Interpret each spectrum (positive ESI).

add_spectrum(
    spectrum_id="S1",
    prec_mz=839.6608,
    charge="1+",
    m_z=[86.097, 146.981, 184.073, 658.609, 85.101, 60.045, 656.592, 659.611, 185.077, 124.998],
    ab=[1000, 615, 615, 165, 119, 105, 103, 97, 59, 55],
    ann=["C5H12N+", "C2H5NaO4P+", "", "C41H81NNaO3+", "C6H13+", "C2H6NO+", "", "", "", "C4HN2O3+"]
)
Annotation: Tentatively the lipid SM 41:1;O3 (C46H93N2O7P, [M+Na]+). A better scan would help confirm this. Confidence 0.54. It comes off at 14.5 min.

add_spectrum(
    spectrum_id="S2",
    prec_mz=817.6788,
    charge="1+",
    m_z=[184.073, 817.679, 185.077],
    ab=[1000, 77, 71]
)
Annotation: Tentative composition C46H94N2O7P+. Confidence 0.70. It comes off at 14.4 min.

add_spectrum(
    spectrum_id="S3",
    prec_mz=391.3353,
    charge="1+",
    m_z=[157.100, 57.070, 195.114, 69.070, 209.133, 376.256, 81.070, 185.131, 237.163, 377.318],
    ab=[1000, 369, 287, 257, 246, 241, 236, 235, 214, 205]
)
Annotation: Fragments with one fitting formula: 81.070 C6H9+, 69.070 C5H9+, 57.070 C4H9+. Formula: undetermined. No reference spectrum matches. It comes off at 13.7 min.

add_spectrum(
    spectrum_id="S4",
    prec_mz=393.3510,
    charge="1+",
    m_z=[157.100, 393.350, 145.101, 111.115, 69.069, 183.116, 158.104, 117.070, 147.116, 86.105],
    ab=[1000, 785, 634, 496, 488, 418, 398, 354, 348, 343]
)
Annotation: Tentative composition C29H45+. A better scan would help confirm this. It comes off at 13.7 min.

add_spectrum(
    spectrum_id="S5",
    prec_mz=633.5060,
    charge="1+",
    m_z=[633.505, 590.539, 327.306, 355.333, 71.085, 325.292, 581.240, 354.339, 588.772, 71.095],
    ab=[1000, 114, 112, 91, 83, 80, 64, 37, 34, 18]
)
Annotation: Tentative composition C34H69N2O8+. A better scan would help confirm this. It comes off at 11.2 min.

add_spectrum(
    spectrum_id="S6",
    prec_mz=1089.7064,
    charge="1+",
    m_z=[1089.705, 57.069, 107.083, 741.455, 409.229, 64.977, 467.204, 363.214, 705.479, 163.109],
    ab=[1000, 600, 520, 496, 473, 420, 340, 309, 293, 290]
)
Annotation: Formula: undetermined. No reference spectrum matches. It comes off at 11.2 min.

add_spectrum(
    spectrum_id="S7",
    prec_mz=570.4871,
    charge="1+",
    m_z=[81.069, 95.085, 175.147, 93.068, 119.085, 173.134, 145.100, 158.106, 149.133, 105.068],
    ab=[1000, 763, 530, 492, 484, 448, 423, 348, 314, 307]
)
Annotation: Fragments with one fitting formula: 149.133 C11H17+, 145.100 C11H13+, 119.085 C9H11+, 95.085 C7H11+, 81.069 C6H9+. Formula: undetermined. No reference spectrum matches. It comes off at 14.0 min.

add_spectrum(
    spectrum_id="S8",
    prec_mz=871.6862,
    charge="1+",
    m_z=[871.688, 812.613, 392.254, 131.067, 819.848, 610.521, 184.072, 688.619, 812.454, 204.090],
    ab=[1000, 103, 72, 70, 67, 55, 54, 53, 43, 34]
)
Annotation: The ion is C47H97N2NaO8P+. Another ion of the same compound would help confirm this. It comes off at 14.5 min.

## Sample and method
Species: Tunicata
Instrument: 6545 Q-TOF LC/MS
Preparation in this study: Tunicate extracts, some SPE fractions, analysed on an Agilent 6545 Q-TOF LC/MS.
Method: Agilent 6545 Q-TOF LC/MS
Material: tunicate
Project: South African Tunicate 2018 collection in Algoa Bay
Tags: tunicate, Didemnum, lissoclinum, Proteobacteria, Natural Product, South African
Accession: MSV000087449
